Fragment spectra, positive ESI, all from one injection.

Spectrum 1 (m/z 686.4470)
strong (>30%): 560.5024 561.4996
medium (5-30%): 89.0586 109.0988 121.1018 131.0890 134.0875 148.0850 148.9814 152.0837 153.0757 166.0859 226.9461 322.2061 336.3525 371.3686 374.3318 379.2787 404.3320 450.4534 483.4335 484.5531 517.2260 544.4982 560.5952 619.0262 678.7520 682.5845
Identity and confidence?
Fragments with one fitting formula: 121.1018 C9H13+, 89.0586 C4H9O2+. Formula: undetermined. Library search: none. Elutes at 757 s.

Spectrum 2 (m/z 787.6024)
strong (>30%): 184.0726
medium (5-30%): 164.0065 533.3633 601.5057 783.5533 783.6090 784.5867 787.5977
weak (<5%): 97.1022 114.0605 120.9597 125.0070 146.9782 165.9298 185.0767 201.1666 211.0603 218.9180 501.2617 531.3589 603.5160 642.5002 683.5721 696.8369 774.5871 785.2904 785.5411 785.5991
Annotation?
Tentative composition C43H84N2O8P+. Elutes at 710 s.
Fragment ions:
- 787.5977 = C43H84N2O8P+ precursor
- 211.0603 = C10H11O5+

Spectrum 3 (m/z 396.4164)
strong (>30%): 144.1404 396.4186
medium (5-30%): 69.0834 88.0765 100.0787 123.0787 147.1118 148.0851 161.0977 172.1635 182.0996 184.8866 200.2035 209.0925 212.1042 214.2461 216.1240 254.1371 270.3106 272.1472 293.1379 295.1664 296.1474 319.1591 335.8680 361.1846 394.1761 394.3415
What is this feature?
Fragments with one fitting formula: 88.0765 C4H10NO+. Formula: undetermined. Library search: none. Elutes at 686 s.

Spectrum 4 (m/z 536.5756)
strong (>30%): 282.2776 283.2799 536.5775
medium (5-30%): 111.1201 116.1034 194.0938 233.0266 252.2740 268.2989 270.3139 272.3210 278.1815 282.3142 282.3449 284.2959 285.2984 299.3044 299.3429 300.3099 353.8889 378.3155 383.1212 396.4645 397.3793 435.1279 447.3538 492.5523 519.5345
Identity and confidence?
Tentative composition C36H74NO+. Some main peaks are unassigned, so the spectrum may be mixed. Elutes at 660 s.

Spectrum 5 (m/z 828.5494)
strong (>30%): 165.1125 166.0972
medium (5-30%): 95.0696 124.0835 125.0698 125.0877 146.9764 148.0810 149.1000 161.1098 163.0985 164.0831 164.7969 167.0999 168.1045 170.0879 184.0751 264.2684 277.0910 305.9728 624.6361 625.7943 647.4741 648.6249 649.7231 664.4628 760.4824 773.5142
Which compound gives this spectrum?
Tentatively the lipid PC 38:6 (C46H80NO8P, [M+Na]+). This ion alone may not settle the call. Elutes at 775 s.
Fragment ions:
- 773.5142 = C45H74O8P+ (CH6NNa lost)
- 760.4824 = C41H72NNaO8P+ (C5H8 lost)
- 264.2684 = C18H34N+
- 165.1125 = C7H17O4+

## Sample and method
Study organism: Homo sapiens
Acquired on: maXis
Preparation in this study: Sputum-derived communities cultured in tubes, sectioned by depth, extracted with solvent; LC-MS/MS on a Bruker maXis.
Treatment: untreated
Material: sputum culture section
Study: 3D WinCF Tubes
Tags: cystic fibrosis
Repository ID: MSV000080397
